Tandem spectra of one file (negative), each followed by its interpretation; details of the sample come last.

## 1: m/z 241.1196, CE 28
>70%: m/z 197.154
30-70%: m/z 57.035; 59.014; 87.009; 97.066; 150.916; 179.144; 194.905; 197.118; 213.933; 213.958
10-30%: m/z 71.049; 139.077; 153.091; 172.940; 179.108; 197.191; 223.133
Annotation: Best ion formula, uncertain: C11H17N2O4-. The call may need more than this one scan. The spectrum may be mixed. Retention time: 879 s.

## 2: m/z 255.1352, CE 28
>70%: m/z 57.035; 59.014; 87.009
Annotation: Best ion formula, uncertain: C12H19N2O4-. Estimated probability 0.88. The spectrum may be mixed. Retention time: 882 s.
Peaks: 57.035 C3H5O-; 59.014 C2H3O2-; 87.009 C3H3O3-

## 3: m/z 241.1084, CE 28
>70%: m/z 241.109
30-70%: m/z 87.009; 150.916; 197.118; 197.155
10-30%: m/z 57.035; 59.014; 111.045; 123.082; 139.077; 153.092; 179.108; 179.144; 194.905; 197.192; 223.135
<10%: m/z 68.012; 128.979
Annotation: Best ion formula, uncertain: C12H17O5-. Estimated probability 0.51. The spectrum may be mixed. Retention time: 883 s.
Peaks: 57.035 C3H5O-; 59.014 C2H3O2-; 87.009 C3H3O3-; 111.045 C6H7O2-; 123.082 C8H11O-; 139.077 C8H11O2-; 153.092 C9H13O2- loss of C3H4O3; 179.108 C11H15O2- loss of CH2O3; 197.118 C11H17O3- loss of CO2; 241.109 precursor

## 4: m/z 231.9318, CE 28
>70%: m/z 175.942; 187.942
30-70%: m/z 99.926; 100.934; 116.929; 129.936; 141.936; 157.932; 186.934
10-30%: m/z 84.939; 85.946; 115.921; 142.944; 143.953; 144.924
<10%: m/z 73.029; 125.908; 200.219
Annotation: Reads as inorganic or metal-containing ion. Estimated probability 0.80. Retention time: 879 s.

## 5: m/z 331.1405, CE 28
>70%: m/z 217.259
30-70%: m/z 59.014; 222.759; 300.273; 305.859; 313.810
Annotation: Best ion formula, uncertain: C15H23O8-. A better scan would help confirm this. The spectrum may be mixed. Retention time: 884 s.

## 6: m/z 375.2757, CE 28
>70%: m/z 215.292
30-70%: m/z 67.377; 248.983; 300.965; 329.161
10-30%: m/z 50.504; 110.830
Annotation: Best ion formula, uncertain: C20H39O6-. Some main peaks are unassigned, so the spectrum may be mixed. The spectrum may be mixed. Retention time: 887 s.

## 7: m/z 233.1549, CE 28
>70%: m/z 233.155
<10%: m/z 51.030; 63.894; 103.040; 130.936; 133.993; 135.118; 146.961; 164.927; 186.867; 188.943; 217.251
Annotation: Ion formula C15H21O2-; adduct and structure open. A better scan would help confirm this. Retention time: 886 s.

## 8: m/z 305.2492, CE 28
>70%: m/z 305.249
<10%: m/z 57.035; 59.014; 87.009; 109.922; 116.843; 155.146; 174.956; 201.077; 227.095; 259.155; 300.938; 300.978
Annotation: Best ion formula, uncertain: C20H33O2-. The spectrum may be mixed. Retention time: 884 s.

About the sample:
Species: Mus musculus
Acquired on: Thermo Q Exactive HF hybrid Orbitrap
Study design: Lipidomics of liver from wild-type and Cyp2c44 knockout mice on standard chow, testing whether loss of the epoxygenase changes hepatic lipid and fatty acid levels. Liver homogenates were analysed in positive and negative ionisation modes.
Medium: standard chow diet
Material: liver
Title: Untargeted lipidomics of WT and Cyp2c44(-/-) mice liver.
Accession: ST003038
